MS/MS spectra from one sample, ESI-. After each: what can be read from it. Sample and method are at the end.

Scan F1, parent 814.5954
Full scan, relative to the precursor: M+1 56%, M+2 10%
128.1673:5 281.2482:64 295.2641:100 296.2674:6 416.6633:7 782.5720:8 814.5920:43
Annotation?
Tentatively the lipid PC O-36:3 (C44H84NO7P, [M+HCOO]-). (p = 0.69). Eluted at 15.5 min. CE 30.
Assigned peaks: 814.5920 precursor; 782.5720 C44H81NO8P- (CH4O lost); 295.2641 C19H35O2-; 281.2482 C18H33O2-

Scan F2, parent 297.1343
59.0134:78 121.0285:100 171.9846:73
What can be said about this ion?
Ion formula probably C15H21O6-. A better scan would help confirm this. (p = 0.83) The spectrum may be mixed. Eluted at 15.5 min. CE 30.
Assigned peaks: 121.0285 C7H5O2-; 59.0134 C2H3O2-

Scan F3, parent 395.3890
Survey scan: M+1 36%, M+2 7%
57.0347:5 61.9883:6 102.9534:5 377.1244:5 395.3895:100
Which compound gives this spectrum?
Ion formula probably C26H51O2-. A better scan would help confirm this. Eluted at 15.5 min. CE 30.

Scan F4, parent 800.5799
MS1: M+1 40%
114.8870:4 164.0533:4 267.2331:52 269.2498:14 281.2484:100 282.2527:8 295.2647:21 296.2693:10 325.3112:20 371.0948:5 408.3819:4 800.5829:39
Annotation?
C44H83NO9P-; most likely C44H84NO9P as [M-H]-. No structure assigned. Class: Glycerophospholipids. A better scan would help confirm this. (p = 0.88). Eluted at 15.5 min. CE 30.
Assigned peaks: 800.5829 precursor; 325.3112 C21H41O2-; 295.2647 C19H35O2-; 281.2484 C18H33O2-; 267.2331 C17H31O2-

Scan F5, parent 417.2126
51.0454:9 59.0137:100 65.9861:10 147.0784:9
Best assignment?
Composition C20H33O9-; not identified further. A better scan would help confirm this. (p = 0.95) The spectrum may be mixed. Eluted at 15.5 min. CE 30.
Assigned peaks: 59.0137 C2H3O2-

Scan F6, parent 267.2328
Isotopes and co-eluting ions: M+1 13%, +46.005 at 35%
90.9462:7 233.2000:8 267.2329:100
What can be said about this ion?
Ion formula probably C17H31O2-. A better scan would help confirm this. Eluted at 15.5 min. CE 30.

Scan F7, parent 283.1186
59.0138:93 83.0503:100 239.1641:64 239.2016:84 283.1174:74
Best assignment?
Ion formula probably C14H19O6-. (p = 0.54) The spectrum may be mixed. Eluted at 15.5 min. CE 30.
Assigned peaks: 283.1174 precursor; 83.0503 C5H7O-; 59.0138 C2H3O2-

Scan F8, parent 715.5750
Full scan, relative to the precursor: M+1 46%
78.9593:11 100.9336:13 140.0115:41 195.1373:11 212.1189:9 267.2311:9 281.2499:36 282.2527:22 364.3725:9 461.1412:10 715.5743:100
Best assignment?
Probably PE-Cer 38:1;O2, C40H81N2O6P, as [M-H]-. Eluted at 15.5 min. CE 30.

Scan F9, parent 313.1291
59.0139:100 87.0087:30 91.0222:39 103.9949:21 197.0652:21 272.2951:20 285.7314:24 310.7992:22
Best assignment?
Ion formula probably C15H21O7-. A better scan would help confirm this. The spectrum may be mixed. Eluted at 15.5 min. CE 30.

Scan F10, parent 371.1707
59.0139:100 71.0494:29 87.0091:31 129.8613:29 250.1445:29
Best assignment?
Ion formula probably C18H27O8-. (p = 0.90) The spectrum may be mixed. Eluted at 15.5 min. CE 30.
Assigned peaks: 87.0091 C3H3O3-; 71.0494 C4H7O-; 59.0139 C2H3O2-

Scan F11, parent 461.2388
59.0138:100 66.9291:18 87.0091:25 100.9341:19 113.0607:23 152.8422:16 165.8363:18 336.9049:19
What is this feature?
Composition C22H37O10-; not identified further. A better scan would help confirm this. (p = 0.94) The spectrum may be mixed. Eluted at 15.5 min. CE 30.
Assigned peaks: 113.0607 C6H9O2-; 87.0091 C3H3O3-; 59.0138 C2H3O2-

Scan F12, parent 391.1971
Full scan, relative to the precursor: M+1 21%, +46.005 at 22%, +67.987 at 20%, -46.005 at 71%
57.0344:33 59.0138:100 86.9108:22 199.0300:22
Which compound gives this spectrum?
Ion formula probably C18H31O9-. A better scan would help confirm this. (p = 0.89). Eluted at 15.5 min. CE 30.
Assigned peaks: 59.0138 C2H3O2-; 57.0344 C3H5O-

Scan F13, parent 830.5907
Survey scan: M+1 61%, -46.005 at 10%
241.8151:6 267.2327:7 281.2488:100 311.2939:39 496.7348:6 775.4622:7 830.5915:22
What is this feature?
Ion formula probably C45H85NO10P-. (p = 0.75). Eluted at 15.5 min. CE 30.
Assigned peaks: 830.5915 precursor; 281.2488 C18H33O2-; 267.2327 C17H31O2-

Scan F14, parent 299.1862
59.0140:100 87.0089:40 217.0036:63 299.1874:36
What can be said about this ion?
Ion formula probably C16H27O5-. (p = 0.57) The spectrum may be mixed. Eluted at 15.5 min. CE 30.
Assigned peaks: 299.1874 precursor; 87.0089 C3H3O3-; 59.0140 C2H3O2-

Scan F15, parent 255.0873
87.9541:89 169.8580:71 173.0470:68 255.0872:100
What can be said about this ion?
Ion formula probably C12H15O6-. A better scan would help confirm this. The spectrum may be mixed. Eluted at 15.5 min. CE 30.

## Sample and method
Source: Caenorhabditis elegans
Acquired on: Thermo Orbitrap ID-X Tribrid
Material: whole worms (day 1 adults)
Time: day 1 adult
Method: negative mode lipidomics, C18
Medium: NGM plates with OP50, 51 mM NaCl
Genotype: osm-8(dr170) mutant
This injection: sample source: C.Elegans tissue
Dataset: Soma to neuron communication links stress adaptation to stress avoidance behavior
